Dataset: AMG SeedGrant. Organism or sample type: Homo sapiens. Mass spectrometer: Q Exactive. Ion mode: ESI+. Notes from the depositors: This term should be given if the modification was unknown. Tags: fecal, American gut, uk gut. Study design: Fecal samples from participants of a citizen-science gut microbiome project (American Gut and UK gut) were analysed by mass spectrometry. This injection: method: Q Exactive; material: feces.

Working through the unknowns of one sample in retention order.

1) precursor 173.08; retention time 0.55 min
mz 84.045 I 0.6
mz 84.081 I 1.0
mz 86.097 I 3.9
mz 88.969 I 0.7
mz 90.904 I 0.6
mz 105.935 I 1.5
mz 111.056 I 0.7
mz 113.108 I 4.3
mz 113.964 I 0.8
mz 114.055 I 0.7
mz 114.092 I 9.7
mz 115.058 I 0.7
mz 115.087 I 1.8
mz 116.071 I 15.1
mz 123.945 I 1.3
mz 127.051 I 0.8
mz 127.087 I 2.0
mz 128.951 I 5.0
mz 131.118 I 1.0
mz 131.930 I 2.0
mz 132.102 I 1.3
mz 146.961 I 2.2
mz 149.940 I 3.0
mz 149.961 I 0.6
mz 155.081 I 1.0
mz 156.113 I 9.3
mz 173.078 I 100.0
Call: Reads as inorganic or metal-containing ion. This scan alone may not settle the call.

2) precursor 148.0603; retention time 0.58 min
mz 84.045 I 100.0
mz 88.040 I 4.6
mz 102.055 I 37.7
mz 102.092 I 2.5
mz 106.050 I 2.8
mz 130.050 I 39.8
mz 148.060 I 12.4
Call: By mass alone: 130.050 C5H8NO3+, 102.055 C4H8NO2+, 84.045 C4H6NO+. Often a marker: 84.045 (glutamate or glutamine fragment); isomers are possible.

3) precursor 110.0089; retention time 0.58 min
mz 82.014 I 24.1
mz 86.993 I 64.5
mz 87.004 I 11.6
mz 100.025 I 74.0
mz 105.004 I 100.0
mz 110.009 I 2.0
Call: Likely magnesium adduct ion: MgC3H4NO2+.

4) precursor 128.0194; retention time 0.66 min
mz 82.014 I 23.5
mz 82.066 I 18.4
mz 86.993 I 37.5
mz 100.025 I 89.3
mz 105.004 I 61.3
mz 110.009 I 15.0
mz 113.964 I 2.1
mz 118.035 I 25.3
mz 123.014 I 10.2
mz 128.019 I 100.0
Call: Likely magnesium adduct ion: MgC3H6NO3+.

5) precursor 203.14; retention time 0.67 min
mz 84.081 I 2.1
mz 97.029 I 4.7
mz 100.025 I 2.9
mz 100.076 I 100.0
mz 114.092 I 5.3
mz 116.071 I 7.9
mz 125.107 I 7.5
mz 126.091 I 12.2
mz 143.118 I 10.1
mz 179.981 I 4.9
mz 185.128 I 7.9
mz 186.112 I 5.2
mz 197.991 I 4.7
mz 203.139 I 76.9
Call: By mass alone: 126.091 C7H12NO+, 125.107 C7H13N2+, 116.071 C5H10NO2+, 114.092 C6H12NO+, 100.076 C5H10NO+.

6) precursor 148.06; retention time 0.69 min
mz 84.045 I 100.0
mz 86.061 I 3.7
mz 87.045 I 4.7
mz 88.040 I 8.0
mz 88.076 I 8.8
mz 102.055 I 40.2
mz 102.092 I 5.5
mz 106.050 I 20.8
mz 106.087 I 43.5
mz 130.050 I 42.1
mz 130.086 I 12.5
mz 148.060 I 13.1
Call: By mass alone: 130.050 C5H8NO3+, 106.050 C3H8NO3+, 102.055 C4H8NO2+, 88.076 C4H10NO+, 84.045 C4H6NO+. Often a marker: 84.045 (glutamate or glutamine fragment); isomers are possible.

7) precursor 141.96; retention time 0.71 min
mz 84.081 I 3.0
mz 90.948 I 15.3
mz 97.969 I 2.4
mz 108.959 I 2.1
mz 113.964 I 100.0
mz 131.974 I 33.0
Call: Reads as inorganic or metal-containing ion.

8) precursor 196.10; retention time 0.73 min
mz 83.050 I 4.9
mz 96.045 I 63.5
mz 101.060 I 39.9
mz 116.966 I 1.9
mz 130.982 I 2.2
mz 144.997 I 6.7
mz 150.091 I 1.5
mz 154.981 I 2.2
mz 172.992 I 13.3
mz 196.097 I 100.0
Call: No confident match or formula.

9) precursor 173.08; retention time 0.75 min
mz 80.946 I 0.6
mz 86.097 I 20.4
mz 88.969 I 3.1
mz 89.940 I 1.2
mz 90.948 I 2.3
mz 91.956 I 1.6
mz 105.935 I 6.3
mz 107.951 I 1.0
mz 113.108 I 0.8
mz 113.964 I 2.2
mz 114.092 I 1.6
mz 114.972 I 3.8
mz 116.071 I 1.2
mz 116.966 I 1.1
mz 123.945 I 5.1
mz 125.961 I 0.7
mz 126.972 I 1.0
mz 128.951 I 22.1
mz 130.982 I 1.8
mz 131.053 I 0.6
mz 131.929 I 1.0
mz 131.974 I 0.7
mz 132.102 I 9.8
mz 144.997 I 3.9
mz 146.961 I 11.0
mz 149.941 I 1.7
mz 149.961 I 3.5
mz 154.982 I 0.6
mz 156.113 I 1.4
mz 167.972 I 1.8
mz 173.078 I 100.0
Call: Reads as inorganic or metal-containing ion. This scan alone may not settle the call.

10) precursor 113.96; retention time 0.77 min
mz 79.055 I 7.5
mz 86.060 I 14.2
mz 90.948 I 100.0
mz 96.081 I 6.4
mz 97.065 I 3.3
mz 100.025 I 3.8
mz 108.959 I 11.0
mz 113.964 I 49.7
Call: Not annotated.

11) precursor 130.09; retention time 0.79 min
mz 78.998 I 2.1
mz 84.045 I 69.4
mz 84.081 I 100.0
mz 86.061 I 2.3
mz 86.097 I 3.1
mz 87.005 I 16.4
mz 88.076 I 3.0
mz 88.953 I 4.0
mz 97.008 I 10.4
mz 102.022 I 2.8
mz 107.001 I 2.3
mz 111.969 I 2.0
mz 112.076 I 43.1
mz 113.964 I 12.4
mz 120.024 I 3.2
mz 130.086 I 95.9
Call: No confident match or formula.

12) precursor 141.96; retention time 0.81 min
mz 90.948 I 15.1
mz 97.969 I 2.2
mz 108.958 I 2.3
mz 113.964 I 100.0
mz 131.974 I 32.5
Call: Reads as inorganic or metal-containing ion.

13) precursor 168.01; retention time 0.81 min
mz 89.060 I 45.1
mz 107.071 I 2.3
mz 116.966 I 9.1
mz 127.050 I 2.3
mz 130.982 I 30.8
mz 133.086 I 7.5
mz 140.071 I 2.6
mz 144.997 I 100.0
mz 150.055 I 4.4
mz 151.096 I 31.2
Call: Reads as inorganic or metal-containing ion. This scan alone may not settle the call.

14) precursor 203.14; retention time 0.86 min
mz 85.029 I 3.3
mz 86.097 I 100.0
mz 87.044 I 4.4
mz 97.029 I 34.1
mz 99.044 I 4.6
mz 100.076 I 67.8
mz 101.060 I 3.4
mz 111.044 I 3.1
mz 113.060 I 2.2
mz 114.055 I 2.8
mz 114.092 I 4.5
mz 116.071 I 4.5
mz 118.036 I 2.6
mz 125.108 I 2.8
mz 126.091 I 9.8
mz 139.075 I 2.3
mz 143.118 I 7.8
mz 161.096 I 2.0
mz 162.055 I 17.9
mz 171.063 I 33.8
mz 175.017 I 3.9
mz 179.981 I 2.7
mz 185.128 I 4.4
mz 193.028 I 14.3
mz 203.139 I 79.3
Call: By mass alone: 143.118 C7H15N2O+, 100.076 C5H10NO+, 86.097 C5H12N+. Often a marker: 86.097 (leucine or isoleucine immonium); isomers are possible.

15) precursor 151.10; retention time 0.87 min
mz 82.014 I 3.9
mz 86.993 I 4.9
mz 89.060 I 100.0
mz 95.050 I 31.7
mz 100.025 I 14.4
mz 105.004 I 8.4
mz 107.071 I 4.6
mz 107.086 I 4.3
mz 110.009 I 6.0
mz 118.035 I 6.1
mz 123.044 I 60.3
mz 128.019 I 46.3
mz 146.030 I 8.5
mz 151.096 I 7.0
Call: By mass alone: 95.050 C6H7O+.

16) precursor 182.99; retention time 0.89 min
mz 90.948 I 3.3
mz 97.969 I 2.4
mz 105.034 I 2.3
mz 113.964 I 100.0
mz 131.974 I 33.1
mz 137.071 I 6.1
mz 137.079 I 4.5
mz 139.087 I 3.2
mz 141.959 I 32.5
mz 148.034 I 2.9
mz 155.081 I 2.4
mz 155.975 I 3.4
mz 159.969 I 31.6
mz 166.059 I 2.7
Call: Reads as inorganic or metal-containing ion.
